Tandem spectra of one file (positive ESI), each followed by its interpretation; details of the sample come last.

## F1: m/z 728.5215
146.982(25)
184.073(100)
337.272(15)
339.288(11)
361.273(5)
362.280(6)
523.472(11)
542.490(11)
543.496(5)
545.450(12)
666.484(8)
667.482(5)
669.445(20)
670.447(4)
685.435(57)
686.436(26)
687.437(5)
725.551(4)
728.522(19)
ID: Ion C40H75NO8P+, likely [M+H]+ of C40H74NO8P; structure open. This scan alone may not settle the call. (p = 0.82). Observed at 13.1 min.
Peaks: 337.272 C21H37O3+; 339.288 C21H39O3+; 361.273 C23H37O3+; 362.280 C19H41NO3P+; 523.472 C33H63O4+; 542.490 C36H64NO2+ (C4H11O6P lost); 543.496 C33H67O5+ (C7H8NO3P lost); 666.484 C38H69NO6P+ (C2H6O2 lost); 669.445 C37H66O8P+ (C3H9N lost); 728.522 precursor

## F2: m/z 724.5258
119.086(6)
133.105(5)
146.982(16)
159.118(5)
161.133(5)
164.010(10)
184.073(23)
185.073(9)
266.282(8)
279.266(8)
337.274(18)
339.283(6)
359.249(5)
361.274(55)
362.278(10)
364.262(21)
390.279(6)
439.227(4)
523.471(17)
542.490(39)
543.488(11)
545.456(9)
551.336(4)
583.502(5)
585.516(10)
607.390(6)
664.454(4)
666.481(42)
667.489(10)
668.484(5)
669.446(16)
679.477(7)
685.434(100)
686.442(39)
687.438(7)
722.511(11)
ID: Best ion formula, uncertain: C41H75NO7P+. This scan alone may not settle the call. Observed at 13.1 min.

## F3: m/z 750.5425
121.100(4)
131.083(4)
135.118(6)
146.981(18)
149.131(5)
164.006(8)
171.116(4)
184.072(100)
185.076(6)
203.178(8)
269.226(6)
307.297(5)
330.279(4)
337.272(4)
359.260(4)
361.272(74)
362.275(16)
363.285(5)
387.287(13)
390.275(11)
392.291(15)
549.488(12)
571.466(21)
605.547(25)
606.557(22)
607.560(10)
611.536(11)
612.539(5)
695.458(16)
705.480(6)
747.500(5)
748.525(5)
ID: Best ion formula, uncertain: C43H77NO7P+. Likely class: Glycerophospholipids. (p = 0.81). Observed at 13.2 min.
Peaks: 121.100 C9H13+; 171.116 C13H15+; 203.178 C15H23+; 269.226 C20H29+; 330.279 C22H36NO+; 337.272 C21H37O3+; 361.272 C23H37O3+; 387.287 C25H39O3+; 390.275 C20H41NO4P+; 392.291 C20H43NO4P+; 605.547 C39H73O4+ (C4H4NO3P lost); 606.557 C42H72NO+ (CH5O6P lost); 611.536 C41H71O3+ (C2H6NO4P lost)

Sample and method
Sample origin: Homo sapiens
MS platform: maXis
Extract: ethyl acetate and methanol
Clinical group: cystic fibrosis
Method: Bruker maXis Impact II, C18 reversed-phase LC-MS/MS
Material: sputum
Title: Longitudinal CF Sputum Samples
Accession: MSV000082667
